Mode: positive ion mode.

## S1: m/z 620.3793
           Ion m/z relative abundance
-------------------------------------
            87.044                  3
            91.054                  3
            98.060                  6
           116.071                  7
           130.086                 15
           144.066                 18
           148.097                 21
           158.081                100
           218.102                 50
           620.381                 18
Formula candidates: C34H54NO9+ (score 0.80, explains 100%). Under C34H54NO9+: peaks explained: 218.102 C9H16NO5+, 158.081 C7H12NO3+. RT = 9.9 min

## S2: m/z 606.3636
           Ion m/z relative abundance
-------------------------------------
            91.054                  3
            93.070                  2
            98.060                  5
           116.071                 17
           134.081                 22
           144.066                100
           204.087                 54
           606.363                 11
Formula candidates: C33H52NO9+ (score 0.86, explains 100%). Fragments with one fitting formula: 144.066 C6H10NO3+, 134.081 C5H12NO3+, 116.071 C5H10NO2+. RT = 9.8 min

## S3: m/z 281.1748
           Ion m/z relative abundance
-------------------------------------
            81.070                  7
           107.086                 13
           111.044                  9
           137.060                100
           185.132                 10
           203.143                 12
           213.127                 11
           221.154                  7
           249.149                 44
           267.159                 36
C16H25O4+; most likely C16H24O4 as [M+H]+. No structure assigned. RT = 10.1 min.
Assigned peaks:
  81.070: C6H9+
  107.086: C8H11+
  111.044: C6H7O2+
  137.060: C8H9O2+
  185.132: C14H17+
  203.143: C14H19O+
  213.127: C15H17O+
  221.154: C14H21O2+
  249.149: C15H21O3+
  267.159: C15H23O4+

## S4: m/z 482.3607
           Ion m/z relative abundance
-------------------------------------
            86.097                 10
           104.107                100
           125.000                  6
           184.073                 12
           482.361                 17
Likely the lipid LPC O-16:0 (C24H52NO6P, [M+H]+). RT = 10.2 min.
Assigned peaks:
  86.097: C5H12N+
  104.107: C5H14NO+
  125.000: C2H6O4P+
  184.073: C5H15NO4P+
  482.361: C24H53NO6P+ precursor

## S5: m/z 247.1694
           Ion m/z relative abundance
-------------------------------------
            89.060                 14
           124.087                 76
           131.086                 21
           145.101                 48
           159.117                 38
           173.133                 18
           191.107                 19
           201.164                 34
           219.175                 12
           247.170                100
Composition C16H23O2+; not identified further. RT = 10.3 min.
Assigned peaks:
  131.086: C10H11+
  145.101: C11H13+
  159.117: C12H15+
  173.133: C13H17+
  191.107: C12H15O2+
  201.164: C15H21+
  219.175: C15H23O+
  247.170: C16H23O2+ precursor

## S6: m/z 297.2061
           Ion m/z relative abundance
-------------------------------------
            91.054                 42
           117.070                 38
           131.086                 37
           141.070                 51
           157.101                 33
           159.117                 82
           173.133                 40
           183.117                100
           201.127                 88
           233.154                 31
C17H29O4+; most likely C17H28O4 as [M+H]+. No structure assigned. RT = 10.1 min.
Ranked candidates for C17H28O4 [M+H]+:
  COC(=O)CCCC=CCC=CCC=CCC(OC)OC (in silico) (15%)
  something else (85%)
Assigned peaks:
  91.054: C7H7+
  117.070: C9H9+
  131.086: C10H11+
  141.070: C11H9+
  157.101: C12H13+
  159.117: C12H15+
  183.117: C14H15+
  201.127: C14H17O+
  233.154: C15H21O2+

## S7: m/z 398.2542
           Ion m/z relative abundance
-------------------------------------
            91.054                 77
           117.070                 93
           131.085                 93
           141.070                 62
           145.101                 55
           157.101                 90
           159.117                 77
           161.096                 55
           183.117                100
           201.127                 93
C21H36NO6+; most likely C21H32O6 as [M+NH4]+. No structure assigned. RT = 9.7 min.
Assigned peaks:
  91.054: C7H7+
  117.070: C9H9+
  131.085: C10H11+
  141.070: C11H9+
  145.101: C11H13+
  157.101: C12H13+
  159.117: C12H15+
  161.096: C11H13O+
  183.117: C14H15+
  201.127: C14H17O+

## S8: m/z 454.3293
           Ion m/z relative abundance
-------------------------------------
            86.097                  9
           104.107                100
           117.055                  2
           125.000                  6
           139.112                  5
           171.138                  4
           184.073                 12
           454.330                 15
A weak lead: LPC O-14:0, C22H48NO6P, [M+H]+. RT = 9.6 min.
Assigned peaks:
  86.097: C5H12N+
  104.107: C5H14NO+
  125.000: C2H6O4P+
  139.112: C9H15O+
  171.138: C10H19O2+
  184.073: C5H15NO4P+
  454.330: C22H49NO6P+ precursor

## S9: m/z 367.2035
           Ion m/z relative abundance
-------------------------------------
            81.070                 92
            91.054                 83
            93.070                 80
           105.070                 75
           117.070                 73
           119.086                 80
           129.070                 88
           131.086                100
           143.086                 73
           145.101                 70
Formula candidates: C20H32O4P+ (score 0.33, explains 100%). Fragments with one fitting formula: 145.101 C11H13+, 143.086 C11H11+, 131.086 C10H11+, 129.070 C10H9+, 119.086 C9H11+, 117.070 C9H9+, 105.070 C8H9+, 93.070 C7H9+, 91.054 C7H7+, 81.070 C6H9+. RT = 10.2 min

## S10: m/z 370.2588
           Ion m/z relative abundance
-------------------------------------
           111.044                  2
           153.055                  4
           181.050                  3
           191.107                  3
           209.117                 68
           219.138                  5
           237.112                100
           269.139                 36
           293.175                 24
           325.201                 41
Ion formula probably C20H36NO5+. RT = 10.0 min.
Assigned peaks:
  209.117: C12H17O3+
  269.139: C14H21O5+
  293.175: C17H25O4+
  325.201: C18H29O5+

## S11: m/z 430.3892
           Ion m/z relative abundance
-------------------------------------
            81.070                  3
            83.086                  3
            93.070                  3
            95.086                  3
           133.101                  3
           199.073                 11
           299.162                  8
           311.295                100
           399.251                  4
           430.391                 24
Composition C25H52NO4+; not identified further. A better scan would help confirm this. RT = 10.3 min.
Assigned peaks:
  311.295: C20H39O2+
  430.391: C25H52NO4+ precursor

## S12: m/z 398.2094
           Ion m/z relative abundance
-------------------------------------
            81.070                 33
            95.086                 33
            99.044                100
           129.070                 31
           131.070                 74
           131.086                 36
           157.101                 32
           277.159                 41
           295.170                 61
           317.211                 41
Formula candidates: C20H33NO5P+ (score 0.18, explains 95%). Fragments with one fitting formula: 157.101 C12H13+, 131.086 C10H11+, 131.070 C6H11O3+, 129.070 C10H9+, 99.044 C5H7O2+, 95.086 C7H11+, 81.070 C6H9+. RT = 10.3 min

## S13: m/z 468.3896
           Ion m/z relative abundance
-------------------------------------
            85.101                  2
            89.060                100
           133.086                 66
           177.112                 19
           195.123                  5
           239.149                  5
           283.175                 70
C24H54NO7+; most likely C24H50O7 as [M+NH4]+. No structure assigned. Class: Organooxygen compounds. RT = 10.5 min.
Ranked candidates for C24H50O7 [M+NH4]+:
  Hexaethylene glycol monododecyl ether, CCCCCCCCCCCCOCCOCCOCCOCCOCCOCCO (29%)
  CCCCCCCCCCC(C)OCCOCCOCCOCCOCCOCCO (in silico) (5%)
  something else (66%)
Assigned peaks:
  195.123: C8H19O5+
  239.149: C10H23O6+
  283.175: C12H27O7+

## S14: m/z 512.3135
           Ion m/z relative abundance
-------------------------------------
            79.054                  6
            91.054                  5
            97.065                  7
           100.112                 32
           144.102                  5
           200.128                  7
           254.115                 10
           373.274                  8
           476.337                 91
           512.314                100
Losses from the precursor: HCl to 476.337. Fragments with one fitting formula: 144.102 C7H14NO2+, 100.112 C6H14N+, 97.065 C6H9O+, 91.054 C7H7+, 79.054 C6H7+. RT = 9.8 min

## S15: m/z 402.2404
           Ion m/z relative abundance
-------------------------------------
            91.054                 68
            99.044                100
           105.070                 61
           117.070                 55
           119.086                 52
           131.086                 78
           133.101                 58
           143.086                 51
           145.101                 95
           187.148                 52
Ion formula probably C21H37ClNO4+. This ion alone may not settle the call. RT = 10.1 min.
Assigned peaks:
  91.054: C7H7+
  99.044: C5H7O2+
  105.070: C8H9+
  117.070: C9H9+
  119.086: C9H11+
  131.086: C10H11+
  133.101: C10H13+
  143.086: C11H11+
  145.101: C11H13+
  187.148: C14H19+

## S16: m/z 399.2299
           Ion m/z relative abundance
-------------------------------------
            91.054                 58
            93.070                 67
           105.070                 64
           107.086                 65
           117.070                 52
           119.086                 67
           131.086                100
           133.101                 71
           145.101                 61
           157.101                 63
Formula candidates: C21H36O5P+ (score 0.19, explains 100%). Fragments with one fitting formula: 157.101 C12H13+, 145.101 C11H13+, 133.101 C10H13+, 131.086 C10H11+, 119.086 C9H11+, 117.070 C9H9+, 107.086 C8H11+, 105.070 C8H9+, 93.070 C7H9+, 91.054 C7H7+. RT = 10.5 min

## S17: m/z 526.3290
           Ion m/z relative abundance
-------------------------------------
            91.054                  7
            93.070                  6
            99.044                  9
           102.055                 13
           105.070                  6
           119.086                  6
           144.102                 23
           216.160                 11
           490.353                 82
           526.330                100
Ion formula probably C28H49NO6P+. This ion alone may not settle the call. RT = 10.0 min

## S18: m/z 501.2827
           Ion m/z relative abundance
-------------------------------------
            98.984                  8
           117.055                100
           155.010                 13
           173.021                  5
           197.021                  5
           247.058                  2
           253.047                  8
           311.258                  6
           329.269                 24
A weak lead: LPG 16:0;O, C22H45O10P, [M+H]+. RT = 10.1 min.
Assigned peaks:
  98.984: H4O4P+
  117.055: C5H9O3+
  155.010: C3H8O5P+
  173.021: C3H10O6P+
  197.021: C5H10O6P+
  253.047: C8H14O7P+
  311.258: C19H35O3+
  329.269: C19H37O4+

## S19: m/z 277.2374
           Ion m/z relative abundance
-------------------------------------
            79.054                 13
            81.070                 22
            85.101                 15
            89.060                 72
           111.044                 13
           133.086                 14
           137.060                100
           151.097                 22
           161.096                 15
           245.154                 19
C15H33O4+; most likely C15H32O4 as [M+H]+. No structure assigned. RT = 9.9 min

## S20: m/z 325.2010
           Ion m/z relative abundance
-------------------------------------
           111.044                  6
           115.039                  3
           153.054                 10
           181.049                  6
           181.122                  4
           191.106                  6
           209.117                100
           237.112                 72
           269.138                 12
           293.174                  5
C18H29O5+; most likely C18H28O5 as [M+H]+. No structure assigned. RT = 10.0 min.
Assigned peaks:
  111.044: C6H7O2+
  153.054: C8H9O3+
  181.049: C9H9O4+
  191.106: C12H15O2+
  209.117: C12H17O3+
  237.112: C13H17O4+
  269.138: C14H21O5+
  293.174: C17H25O4+

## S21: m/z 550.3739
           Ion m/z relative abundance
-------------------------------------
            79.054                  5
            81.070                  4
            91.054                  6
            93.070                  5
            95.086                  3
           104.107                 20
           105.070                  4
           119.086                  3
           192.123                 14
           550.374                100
Ion formula probably C31H52NO7+. RT = 9.7 min.
Assigned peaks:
  79.054: C6H7+
  81.070: C6H9+
  91.054: C7H7+
  93.070: C7H9+
  95.086: C7H11+
  104.107: C5H14NO+
  105.070: C8H9+
  119.086: C9H11+
  192.123: C8H18NO4+
  550.374: C31H52NO7+ precursor

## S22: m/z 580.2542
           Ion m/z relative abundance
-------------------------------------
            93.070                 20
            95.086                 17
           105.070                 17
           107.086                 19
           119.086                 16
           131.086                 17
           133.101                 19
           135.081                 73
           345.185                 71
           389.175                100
Formula candidates: C32H38NO9+ (score 0.78, explains 100%). Under C32H38NO9+: peaks explained: 389.175 C25H25O4+, 345.185 C24H25O2+, 135.081 C9H11O+, 133.101 C10H13+, 131.086 C10H11+, 119.086 C9H11+, 107.086 C8H11+, 105.070 C8H9+, 95.086 C7H11+, 93.070 C7H9+. RT = 10.3 min

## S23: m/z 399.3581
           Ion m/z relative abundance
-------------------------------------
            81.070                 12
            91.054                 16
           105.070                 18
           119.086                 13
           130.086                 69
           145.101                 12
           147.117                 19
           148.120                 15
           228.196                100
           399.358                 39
C23H47N2O3+; most likely C23H46N2O3 as [M+H]+. No structure assigned. Class: Carboxylic acids and derivatives. A better scan would help confirm this. RT = 9.6 min.
Assigned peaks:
  81.070: C6H9+
  91.054: C7H7+
  105.070: C8H9+
  119.086: C9H11+
  130.086: C6H12NO2+
  145.101: C11H13+
  147.117: C11H15+
  228.196: C13H26NO2+
  399.358: C23H47N2O3+ precursor

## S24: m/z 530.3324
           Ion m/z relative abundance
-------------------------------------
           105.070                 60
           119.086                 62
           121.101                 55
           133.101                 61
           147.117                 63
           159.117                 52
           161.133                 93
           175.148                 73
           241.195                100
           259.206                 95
Formula candidates: C27H48NO9+ (score 0.86, explains 100%). Under C27H48NO9+: fragments: 259.206 C18H27O+, 241.195 C18H25+, 175.148 C13H19+, 161.133 C12H17+, 159.117 C12H15+, 147.117 C11H15+, 133.101 C10H13+, 121.101 C9H13+, 119.086 C9H11+, 105.070 C8H9+. RT = 9.7 min

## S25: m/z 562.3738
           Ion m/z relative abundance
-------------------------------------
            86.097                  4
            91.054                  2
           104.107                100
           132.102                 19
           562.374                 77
Ion formula probably C32H52NO7+. Class: Glycerolipids. RT = 9.8 min.
Assigned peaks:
  104.107: C5H14NO+
  132.102: C6H14NO2+
  562.374: C32H52NO7+ precursor

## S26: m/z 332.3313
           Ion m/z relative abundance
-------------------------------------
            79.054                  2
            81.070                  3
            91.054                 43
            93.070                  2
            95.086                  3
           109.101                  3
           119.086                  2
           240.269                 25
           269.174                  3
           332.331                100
Likely Benzyl-dimethyl-tetradecylammonium, CCCCCCCCCCCCCC[N+](C)(C)Cc1ccccc1 or a close isomer (C23H42N, [M]+). Class: Benzene and substituted derivatives. RT = 10.1 min.
Ranked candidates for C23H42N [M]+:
  Benzyl-dimethyl-tetradecylammonium, CCCCCCCCCCCCCC[N+](C)(C)Cc1ccccc1 (89%)
  something else (11%)
Assigned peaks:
  79.054: C6H7+
  81.070: C6H9+
  91.054: C7H7+
  93.070: C7H9+
  95.086: C7H11+
  109.101: C8H13+
  119.086: C9H11+
  240.269: C16H34N+
  332.331: C23H42N+ precursor

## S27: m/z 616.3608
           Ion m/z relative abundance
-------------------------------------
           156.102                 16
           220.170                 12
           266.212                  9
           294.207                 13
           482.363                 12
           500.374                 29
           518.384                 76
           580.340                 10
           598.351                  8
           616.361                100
Formula candidates: C33H55KNO7+ (score 0.25, explains 100%). Losses from the precursor: H2O to 598.351, 2 H2O to 580.340, H3PO4 to 518.384. Fragments with one fitting formula: 156.102 C8H14NO2+. RT = 9.9 min

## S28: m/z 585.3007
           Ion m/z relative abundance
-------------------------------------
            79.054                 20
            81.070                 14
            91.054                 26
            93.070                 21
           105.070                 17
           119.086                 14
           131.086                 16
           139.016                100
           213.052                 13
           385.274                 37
Fragments with one fitting formula: 131.086 C10H11+, 119.086 C9H11+, 105.070 C8H9+, 93.070 C7H9+, 91.054 C7H7+, 81.070 C6H9+, 79.054 C6H7+. RT = 9.8 min

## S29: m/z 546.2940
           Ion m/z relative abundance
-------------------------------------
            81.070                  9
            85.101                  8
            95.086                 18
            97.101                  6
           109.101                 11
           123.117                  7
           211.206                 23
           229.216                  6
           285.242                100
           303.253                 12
A weak lead: SQMG 14:0, C23H44O11S, [M+NH4]+. RT = 10.0 min.
Assigned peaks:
  81.070: C6H9+
  85.101: C6H13+
  95.086: C7H11+
  97.101: C7H13+
  109.101: C8H13+
  123.117: C9H15+
  211.206: C14H27O+
  229.216: C14H29O2+
  285.242: C17H33O3+
  303.253: C17H35O4+

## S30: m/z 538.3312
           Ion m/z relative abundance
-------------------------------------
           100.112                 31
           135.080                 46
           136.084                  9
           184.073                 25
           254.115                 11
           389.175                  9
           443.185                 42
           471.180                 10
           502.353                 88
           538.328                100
Fragments with one fitting formula: 135.080 C9H11O+, 100.112 C6H14N+. RT = 9.9 min

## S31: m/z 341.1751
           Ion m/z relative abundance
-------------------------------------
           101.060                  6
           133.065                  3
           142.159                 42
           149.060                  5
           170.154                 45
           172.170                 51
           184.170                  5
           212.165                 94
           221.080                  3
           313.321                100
Ion formula probably C21H25O4+. May be an in-source fragment. Much of the strong signal is not assigned to this ion. RT = 10.4 min

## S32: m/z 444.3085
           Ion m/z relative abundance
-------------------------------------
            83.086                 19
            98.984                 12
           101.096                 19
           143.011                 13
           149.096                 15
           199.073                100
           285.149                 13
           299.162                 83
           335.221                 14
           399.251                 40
C20H47NO7P+; most likely C20H43O7P as [M+NH4]+. No structure assigned. A better scan would help confirm this. RT = 10.3 min.
Assigned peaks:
  83.086: C6H11+
  98.984: H4O4P+
  101.096: C6H13O+
  143.011: C2H8O5P+
  149.096: C10H13O+
  199.073: C6H16O5P+
  299.162: C12H28O6P+
  399.251: C18H40O7P+

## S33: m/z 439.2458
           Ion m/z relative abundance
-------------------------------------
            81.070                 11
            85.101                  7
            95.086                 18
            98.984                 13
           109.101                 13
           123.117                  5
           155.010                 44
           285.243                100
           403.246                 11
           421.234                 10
Likely the lipid LPG 14:0 (C20H41O9P, [M+H-H2O]+). RT = 10.2 min.
Assigned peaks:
  81.070: C6H9+
  85.101: C6H13+
  95.086: C7H11+
  98.984: H4O4P+
  109.101: C8H13+
  123.117: C9H15+
  155.010: C3H8O5P+
  285.243: C17H33O3+

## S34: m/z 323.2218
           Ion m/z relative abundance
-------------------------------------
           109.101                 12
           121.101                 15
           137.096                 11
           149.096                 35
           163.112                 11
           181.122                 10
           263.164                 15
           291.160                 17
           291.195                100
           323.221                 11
A weak lead: FA 18:4;O2 methyl ester, C19H30O4, [M+H]+. RT = 10.1 min.
Assigned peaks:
  109.101: C8H13+
  121.101: C9H13+
  137.096: C9H13O+
  149.096: C10H13O+
  163.112: C11H15O+
  181.122: C11H17O2+
  263.164: C16H23O3+
  291.195: C18H27O3+
  323.221: C19H31O4+ precursor

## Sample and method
Source given for the study: Ocean Environmental Samples
Instrument: Q Exactive
Study design: Environmental ocean samples from the California Current Ecosystem P2107 cruise were analysed by untargeted LC-MS as part of a colimitation study. Runs include field samples, blanks, pooled QC and domoic acid-related standards.
Method: Q Exactive
Project: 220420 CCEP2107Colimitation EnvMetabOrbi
Keywords: Ocean
